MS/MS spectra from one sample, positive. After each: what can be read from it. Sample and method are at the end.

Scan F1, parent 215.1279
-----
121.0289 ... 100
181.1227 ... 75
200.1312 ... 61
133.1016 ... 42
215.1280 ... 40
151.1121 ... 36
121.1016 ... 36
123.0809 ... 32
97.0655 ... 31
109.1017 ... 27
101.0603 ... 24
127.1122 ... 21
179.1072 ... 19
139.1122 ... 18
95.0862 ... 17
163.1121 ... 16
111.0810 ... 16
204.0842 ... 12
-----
Mass differences fit 2 H2O to 179.1072, CH2O2 + H2O to 151.1121. Peaks explained: 151.1121 C10H15O+, 133.1016 C10H13+. Tentative composition C11H19O4+. Confidence 0.68. Elutes at 12.1 min.

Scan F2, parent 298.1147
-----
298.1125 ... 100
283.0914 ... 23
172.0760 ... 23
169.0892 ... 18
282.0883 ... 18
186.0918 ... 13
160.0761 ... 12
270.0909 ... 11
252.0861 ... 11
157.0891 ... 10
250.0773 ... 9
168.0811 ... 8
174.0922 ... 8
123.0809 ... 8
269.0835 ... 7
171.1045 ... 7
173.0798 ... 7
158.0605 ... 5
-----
No confident match or formula. Elutes at 12.2 min.

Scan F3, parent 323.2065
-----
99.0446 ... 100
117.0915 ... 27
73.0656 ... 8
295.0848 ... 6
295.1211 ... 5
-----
Fragments: 117.0915 C6H13O2+, 99.0446 C5H7O2+, 73.0656 C4H9O+. Ion C15H31O7+, likely [M+H]+ of C15H30O7; structure open. Confidence 0.84. Elutes at 12.1 min.
Possible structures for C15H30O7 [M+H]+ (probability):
  CCOCCOCCOCCC(=O)OCCOCCOCC (in silico) 16%
  not listed 84%

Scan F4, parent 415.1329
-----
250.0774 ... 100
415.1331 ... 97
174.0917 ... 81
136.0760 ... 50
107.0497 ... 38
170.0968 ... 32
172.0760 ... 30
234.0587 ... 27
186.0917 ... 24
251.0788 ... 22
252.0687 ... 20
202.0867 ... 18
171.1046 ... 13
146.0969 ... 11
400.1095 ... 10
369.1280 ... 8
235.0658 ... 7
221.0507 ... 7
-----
Fragment formulas: 136.0760 C8H10NO+, 107.0497 C7H7O+. Tentatively CN(C)c1cccc2c(S(=O)(=O)NC(Cc3ccc(O)cc3)C(=O)O)cccc12 (C21H22N2O5S, [M+H]+). Confidence 0.69. Elutes at 12.2 min.
Possible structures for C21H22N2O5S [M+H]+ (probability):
  CN(C)c1cccc2c(S(=O)(=O)NC(Cc3ccc(O)cc3)C(=O)O)cccc12 69%
  not listed 31%

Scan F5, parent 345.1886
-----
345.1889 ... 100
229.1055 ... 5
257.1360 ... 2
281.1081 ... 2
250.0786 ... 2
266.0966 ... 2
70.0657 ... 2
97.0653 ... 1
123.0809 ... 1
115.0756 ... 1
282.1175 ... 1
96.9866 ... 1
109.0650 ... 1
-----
By mass alone: 123.0809 C8H11O+, 97.0653 C6H9O+, 70.0657 C4H8N+. Elutes at 12.2 min.

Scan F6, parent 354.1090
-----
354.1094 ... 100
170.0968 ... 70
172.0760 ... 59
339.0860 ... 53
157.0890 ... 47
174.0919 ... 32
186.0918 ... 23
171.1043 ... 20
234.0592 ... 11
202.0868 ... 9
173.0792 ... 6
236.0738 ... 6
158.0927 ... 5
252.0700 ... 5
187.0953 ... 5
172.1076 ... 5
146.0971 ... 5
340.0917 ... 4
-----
Reads as calcium adduct ion (CaC18H22N2OS+). Confidence 0.53. Elutes at 12.2 min.

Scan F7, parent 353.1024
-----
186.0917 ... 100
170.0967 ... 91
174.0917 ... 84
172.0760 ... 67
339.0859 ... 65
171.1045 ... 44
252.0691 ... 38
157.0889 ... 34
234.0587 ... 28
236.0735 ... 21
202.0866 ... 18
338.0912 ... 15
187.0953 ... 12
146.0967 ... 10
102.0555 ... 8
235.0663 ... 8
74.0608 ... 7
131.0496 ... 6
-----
Reads as calcium adduct ion (CaC11H24N3O5Cl+). Confidence 0.54. Elutes at 12.2 min.

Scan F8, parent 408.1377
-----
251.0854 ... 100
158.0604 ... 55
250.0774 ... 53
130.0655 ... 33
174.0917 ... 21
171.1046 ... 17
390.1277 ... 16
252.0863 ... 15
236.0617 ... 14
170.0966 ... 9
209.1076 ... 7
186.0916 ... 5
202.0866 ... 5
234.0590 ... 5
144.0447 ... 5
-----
Mass differences fit H2O to 390.1277. Main product ions: 390.1277 C22H20N3O2S+, 251.0854 C12H15N2O2S+, 158.0604 C10H8NO+, 130.0655 C9H8N+. Ion C22H22N3O3S+, likely [M+H]+ of C22H21N3O3S; structure open. Confidence 0.89. Elutes at 12.1 min.

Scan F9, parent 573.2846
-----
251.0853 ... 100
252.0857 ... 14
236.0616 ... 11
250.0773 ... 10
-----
Formula candidates: C28H46O10P+ (100% of fragment height). Elutes at 12.2 min.

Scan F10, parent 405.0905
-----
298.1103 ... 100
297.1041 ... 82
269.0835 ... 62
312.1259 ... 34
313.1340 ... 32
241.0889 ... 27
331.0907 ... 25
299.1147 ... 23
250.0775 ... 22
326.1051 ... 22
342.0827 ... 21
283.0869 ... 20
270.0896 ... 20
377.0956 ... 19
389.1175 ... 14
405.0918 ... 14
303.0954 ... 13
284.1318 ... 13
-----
Mass differences fit C2H2O3 to 331.0907. Formula candidates: C14H21N4O6S2+ (96% of fragment height). Elutes at 12.2 min.

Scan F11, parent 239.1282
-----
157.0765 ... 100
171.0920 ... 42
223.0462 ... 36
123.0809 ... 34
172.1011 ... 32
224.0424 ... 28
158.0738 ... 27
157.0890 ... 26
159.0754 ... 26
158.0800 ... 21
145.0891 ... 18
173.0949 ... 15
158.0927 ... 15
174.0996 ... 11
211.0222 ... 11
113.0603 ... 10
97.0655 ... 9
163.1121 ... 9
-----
Fragment formulas: 163.1121 C11H15O+, 123.0809 C8H11O+, 113.0603 C6H9O2+, 97.0655 C6H9O+. Tentative composition C13H19O4+. Some main peaks are unassigned, so the spectrum may be mixed. Elutes at 12.1 min.

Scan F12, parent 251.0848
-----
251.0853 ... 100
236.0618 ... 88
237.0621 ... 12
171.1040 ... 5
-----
[M+H]+ of C12H14N2O2S, probably Dansylamide, CN(C)c1cccc2c(S(N)(=O)=O)cccc12. Class: Naphthalenes. Confidence 0.78. Elutes at 12.1 min.
Possible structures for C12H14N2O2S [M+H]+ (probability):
  Dansylamide, CN(C)c1cccc2c(S(N)(=O)=O)cccc12 78%
  not listed 22%

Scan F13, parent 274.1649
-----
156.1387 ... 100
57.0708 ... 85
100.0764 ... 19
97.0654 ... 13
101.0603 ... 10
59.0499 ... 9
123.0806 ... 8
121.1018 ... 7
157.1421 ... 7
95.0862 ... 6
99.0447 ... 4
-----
Tentative composition C13H24NO5+. This spectrum alone may not be enough to confirm it. Confidence 0.59. Elutes at 12.1 min.

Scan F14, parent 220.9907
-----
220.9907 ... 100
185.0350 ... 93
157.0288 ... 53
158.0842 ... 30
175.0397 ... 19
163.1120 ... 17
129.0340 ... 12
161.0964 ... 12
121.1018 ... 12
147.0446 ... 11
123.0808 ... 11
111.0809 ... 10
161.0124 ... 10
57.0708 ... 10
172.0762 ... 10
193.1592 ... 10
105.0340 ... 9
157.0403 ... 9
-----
Not annotated. Elutes at 12.1 min.

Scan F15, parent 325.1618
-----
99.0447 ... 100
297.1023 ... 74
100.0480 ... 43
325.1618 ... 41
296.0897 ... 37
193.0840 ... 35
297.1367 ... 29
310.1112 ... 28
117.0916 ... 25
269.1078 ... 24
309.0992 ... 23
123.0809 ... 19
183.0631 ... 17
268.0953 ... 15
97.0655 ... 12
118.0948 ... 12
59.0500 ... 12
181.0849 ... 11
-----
Tentative composition C15H26NaO6+. Another ion of the same compound would help confirm this. Elutes at 12.1 min.

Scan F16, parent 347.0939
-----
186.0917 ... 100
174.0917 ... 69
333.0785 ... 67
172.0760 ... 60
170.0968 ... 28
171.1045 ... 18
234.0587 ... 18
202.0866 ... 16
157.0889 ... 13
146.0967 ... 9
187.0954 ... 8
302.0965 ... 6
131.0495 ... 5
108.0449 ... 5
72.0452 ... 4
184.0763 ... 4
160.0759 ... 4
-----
By mass alone: 146.0967 C10H12N+, 108.0449 C6H6NO+. Elutes at 12.1 min.

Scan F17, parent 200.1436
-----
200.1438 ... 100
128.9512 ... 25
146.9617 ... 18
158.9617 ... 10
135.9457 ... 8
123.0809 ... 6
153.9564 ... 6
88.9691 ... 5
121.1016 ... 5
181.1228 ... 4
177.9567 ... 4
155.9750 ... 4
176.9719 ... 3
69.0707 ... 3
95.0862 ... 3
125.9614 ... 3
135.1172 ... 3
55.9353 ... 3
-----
Assigned ions: 135.1172 C10H15+, 121.1016 C9H13+, 95.0862 C7H11+, 69.0707 C5H9+. Tentative composition C14H18N+. Elutes at 12.2 min.

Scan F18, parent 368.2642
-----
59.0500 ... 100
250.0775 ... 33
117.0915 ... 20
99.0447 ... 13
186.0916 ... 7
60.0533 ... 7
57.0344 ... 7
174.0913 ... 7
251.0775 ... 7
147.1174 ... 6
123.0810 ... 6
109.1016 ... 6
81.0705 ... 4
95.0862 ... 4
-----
By mass alone: 147.1174 C11H15+, 117.0915 C6H13O2+, 99.0447 C5H7O2+, 59.0500 C3H7O+, 57.0344 C3H5O+. Elutes at 12.1 min.

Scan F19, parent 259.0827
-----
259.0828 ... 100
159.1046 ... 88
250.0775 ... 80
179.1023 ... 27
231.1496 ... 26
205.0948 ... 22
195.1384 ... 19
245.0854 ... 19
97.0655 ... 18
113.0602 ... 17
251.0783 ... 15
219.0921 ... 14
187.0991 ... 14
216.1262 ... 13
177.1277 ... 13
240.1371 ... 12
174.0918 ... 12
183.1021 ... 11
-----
By mass alone: 113.0602 C6H9O2+, 97.0655 C6H9O+. Elutes at 12.1 min.

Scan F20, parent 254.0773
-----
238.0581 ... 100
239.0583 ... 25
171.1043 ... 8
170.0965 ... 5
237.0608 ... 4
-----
Formula candidates: C13H17ClNS+ (41% of fragment height). Elutes at 12.1 min.

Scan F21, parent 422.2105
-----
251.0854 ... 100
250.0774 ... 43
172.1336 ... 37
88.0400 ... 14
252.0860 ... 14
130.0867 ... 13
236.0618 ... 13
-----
By mass alone: 130.0867 C6H12NO2+, 88.0400 C3H6NO2+. Elutes at 12.2 min.

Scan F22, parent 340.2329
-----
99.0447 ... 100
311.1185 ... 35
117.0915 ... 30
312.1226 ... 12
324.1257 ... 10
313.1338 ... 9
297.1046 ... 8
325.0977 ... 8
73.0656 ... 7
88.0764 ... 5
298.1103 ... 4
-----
Ion C15H34NO7+, likely [M+NH4]+ of C15H30O7; structure open. This scan alone may not settle the call. Confidence 0.91. Elutes at 12.1 min.
Possible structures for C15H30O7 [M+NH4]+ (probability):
  CCOCCOCCOCCC(=O)OCCOCCOCC (in silico) 12%
  CCOCCOCCOCCOCCOCCC(=O)OCC 9%
  CCOCCOCCOCCOCCOCCOCC1CO1 9%
  not listed 70%

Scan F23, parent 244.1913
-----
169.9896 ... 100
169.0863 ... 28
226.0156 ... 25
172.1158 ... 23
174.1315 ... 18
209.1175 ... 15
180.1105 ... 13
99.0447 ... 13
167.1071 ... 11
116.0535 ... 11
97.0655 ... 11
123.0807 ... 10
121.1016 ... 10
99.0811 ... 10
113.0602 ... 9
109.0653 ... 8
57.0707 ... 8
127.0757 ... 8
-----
Tentative composition C13H26NO3+. This spectrum alone may not be enough to confirm it. Some main peaks are unassigned, so the spectrum may be mixed. Elutes at 12.1 min.

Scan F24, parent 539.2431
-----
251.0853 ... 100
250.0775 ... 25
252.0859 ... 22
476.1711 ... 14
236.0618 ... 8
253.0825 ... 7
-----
Formula candidates: C26H39N2O8S+ (84% of fragment height). Elutes at 12.1 min.

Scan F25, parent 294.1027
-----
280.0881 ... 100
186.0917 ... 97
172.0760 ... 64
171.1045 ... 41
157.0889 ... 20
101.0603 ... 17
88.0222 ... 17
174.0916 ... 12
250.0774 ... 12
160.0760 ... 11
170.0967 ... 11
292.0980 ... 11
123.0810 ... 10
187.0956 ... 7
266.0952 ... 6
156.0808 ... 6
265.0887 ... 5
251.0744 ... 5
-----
By mass alone: 123.0810 C8H11O+, 101.0603 C5H9O2+. Elutes at 12.2 min.

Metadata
Source given for the study: environmental samples
Material: fracking fluid
Method: amino acid targeted analysis
Title: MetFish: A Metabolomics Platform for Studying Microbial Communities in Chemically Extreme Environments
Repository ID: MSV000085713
